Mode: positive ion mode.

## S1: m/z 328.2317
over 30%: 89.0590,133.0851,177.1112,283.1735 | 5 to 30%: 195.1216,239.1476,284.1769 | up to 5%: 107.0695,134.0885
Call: Tentatively CCOCCOCCOCCOCCOCCOCCO (C14H30O7, [M+NH4]+). Class: Organooxygen compounds. tR 159 s.
Ranked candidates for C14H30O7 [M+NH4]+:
- CCOCCOCCOCCOCCOCCOCCO, p=0.63
- none of these, p=0.37
Assigned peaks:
- 283.1735 C12H27O7+
- 239.1476 C10H23O6+
- 195.1216 C8H19O5+
- 107.0695 C4H11O3+
- 89.0590 C4H9O2+

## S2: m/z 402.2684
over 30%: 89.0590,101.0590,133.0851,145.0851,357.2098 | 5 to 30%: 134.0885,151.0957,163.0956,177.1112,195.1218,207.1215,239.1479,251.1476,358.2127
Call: Ion C17H40NO9+, likely [M+NH4]+ of C17H36O9; structure open. tR 162 s.
Assigned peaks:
- 357.2098 C15H33O9+
- 239.1479 C10H23O6+
- 207.1215 C9H19O5+
- 195.1218 C8H19O5+
- 163.0956 C7H15O4+
- 151.0957 C6H15O4+
- 145.0851 C7H13O3+
- 101.0590 C5H9O2+
- 89.0590 C4H9O2+

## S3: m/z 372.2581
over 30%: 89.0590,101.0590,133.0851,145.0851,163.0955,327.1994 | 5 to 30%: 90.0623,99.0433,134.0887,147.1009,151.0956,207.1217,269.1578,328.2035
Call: Ion C16H38NO8+, likely [M+NH4]+ of C16H34O8; structure open. tR 167 s.
Assigned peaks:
- 327.1994 C14H31O8+
- 269.1578 C11H25O7+
- 163.0955 C7H15O4+
- 151.0956 C6H15O4+
- 147.1009 C7H15O3+
- 145.0851 C7H13O3+
- 101.0590 C5H9O2+
- 99.0433 C5H7O2+
- 89.0590 C4H9O2+

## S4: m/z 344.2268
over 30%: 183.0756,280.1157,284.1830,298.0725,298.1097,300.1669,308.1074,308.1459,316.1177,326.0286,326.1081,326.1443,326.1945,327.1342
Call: Tentative composition C14H34NO8+. A better scan would help confirm this. tR 169 s.

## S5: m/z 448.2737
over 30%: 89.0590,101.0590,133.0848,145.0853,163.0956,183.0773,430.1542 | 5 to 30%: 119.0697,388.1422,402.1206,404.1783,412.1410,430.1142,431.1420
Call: Ion formula C18H42NO11+; adduct and structure open. A better scan would help confirm this. tR 169 s.

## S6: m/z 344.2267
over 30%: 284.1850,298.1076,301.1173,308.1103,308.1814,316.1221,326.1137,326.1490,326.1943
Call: Tentative composition C14H34NO8+. A better scan would help confirm this. tR 170 s.

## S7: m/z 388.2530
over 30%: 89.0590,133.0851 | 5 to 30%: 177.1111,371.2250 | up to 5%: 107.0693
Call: [M+NH4]+ of C16H34O9, probably Octaethylene glycol, OCCOCCOCCOCCOCCOCCOCCOCCO. Class: Organooxygen compounds. tR 174 s.
Ranked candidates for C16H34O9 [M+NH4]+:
- Octaethylene glycol, OCCOCCOCCOCCOCCOCCOCCOCCO, p=0.89
- none of these, p=0.11
Assigned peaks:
- 371.2250 C16H35O9+
- 107.0693 C4H11O3+ (*OCCOCCO)
- 89.0590 C4H9O2+ (*CCOCCO)

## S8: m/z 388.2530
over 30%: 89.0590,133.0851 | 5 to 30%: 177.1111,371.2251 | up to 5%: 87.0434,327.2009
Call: [M+NH4]+ of C16H34O9, probably Octaethylene glycol, OCCOCCOCCOCCOCCOCCOCCOCCO. Class: Organooxygen compounds. tR 174 s.
Ranked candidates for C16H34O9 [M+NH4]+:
- Octaethylene glycol, OCCOCCOCCOCCOCCOCCOCCOCCO, p=0.89
- none of these, p=0.11
Assigned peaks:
- 371.2251 C16H35O9+
- 89.0590 C4H9O2+ (*CCOCCO)
- 87.0434 C4H7O2+

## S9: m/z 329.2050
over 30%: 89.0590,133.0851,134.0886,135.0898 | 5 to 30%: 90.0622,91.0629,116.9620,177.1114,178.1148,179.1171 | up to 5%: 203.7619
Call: Fragments with one fitting formula: 89.0590 C4H9O2+. Often a marker: 89.0590 (polyethylene glycol unit); isomers are possible. Formula: undetermined. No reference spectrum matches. tR 177 s.

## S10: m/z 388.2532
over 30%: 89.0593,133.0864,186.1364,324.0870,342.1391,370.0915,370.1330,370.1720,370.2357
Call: Tentative composition C16H38NO9+. tR 186 s.

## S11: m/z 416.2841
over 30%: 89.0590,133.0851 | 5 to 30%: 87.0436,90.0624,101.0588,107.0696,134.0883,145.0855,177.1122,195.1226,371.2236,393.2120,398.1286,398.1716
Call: Ion C18H42NO9+, likely [M+NH4]+ of C18H38O9; structure open. Class: Organooxygen compounds. tR 187 s.
Ranked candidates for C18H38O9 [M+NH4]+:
- 3,6,9,12,15,18,21,24-octaoxahexacosan-1-ol, CCOCCOCCOCCOCCOCCOCCOCCOCCO, p=0.41
- none of these, p=0.59
Assigned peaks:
- 145.0855 C7H13O3+
- 107.0696 C4H11O3+
- 101.0588 C5H9O2+
- 89.0590 C4H9O2+
- 87.0436 C4H7O2+

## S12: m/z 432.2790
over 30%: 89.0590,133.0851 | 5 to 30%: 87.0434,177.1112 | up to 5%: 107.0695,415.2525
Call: [M+NH4]+ of C18H38O10, probably Nonaethylene glycol, OCCOCCOCCOCCOCCOCCOCCOCCOCCO. Class: Organooxygen compounds. tR 188 s.
Ranked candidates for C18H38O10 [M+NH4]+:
- Nonaethylene glycol, OCCOCCOCCOCCOCCOCCOCCOCCOCCO, p=0.88
- none of these, p=0.12
Assigned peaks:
- 107.0695 C4H11O3+ (*OCCOCCO)
- 89.0590 C4H9O2+ (*CCOCCO)
- 87.0434 C4H7O2+

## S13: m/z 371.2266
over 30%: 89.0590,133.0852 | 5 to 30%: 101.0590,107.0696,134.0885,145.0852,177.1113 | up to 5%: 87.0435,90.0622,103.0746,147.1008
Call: Tentatively Octaethylene glycol, OCCOCCOCCOCCOCCOCCOCCOCCO (C16H34O9, [M+H]+). Class: Organooxygen compounds. tR 190 s.
Ranked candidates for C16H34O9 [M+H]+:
- Octaethylene glycol, OCCOCCOCCOCCOCCOCCOCCOCCO, p=0.56
- none of these, p=0.44
Assigned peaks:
- 147.1008 C7H15O3+
- 145.0852 C7H13O3+
- 107.0696 C4H11O3+
- 103.0746 C5H11O2+
- 101.0590 C5H9O2+
- 89.0590 C4H9O2+
- 87.0435 C4H7O2+

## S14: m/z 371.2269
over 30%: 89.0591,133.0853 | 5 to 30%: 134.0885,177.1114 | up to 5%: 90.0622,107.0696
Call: Tentatively Octaethylene glycol, OCCOCCOCCOCCOCCOCCOCCOCCO (C16H34O9, [M+H]+). Class: Organooxygen compounds. tR 191 s.
Ranked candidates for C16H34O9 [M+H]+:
- Octaethylene glycol, OCCOCCOCCOCCOCCOCCOCCOCCO, p=0.57
- none of these, p=0.43
Assigned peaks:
- 107.0696 C4H11O3+
- 89.0591 C4H9O2+

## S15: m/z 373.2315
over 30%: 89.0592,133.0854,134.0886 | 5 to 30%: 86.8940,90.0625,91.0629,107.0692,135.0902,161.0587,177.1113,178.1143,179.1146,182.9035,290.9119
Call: Tentative composition C18H33N2O6+. A better scan would help confirm this. tR 192 s.
Assigned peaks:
- 161.0587 C10H9O2+
- 135.0902 C8H11N2+
- 107.0692 C4H11O3+
- 89.0592 C4H9O2+

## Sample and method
Source given for the study: environmental samples
Instrument: LTQ Orbitrap Elite
This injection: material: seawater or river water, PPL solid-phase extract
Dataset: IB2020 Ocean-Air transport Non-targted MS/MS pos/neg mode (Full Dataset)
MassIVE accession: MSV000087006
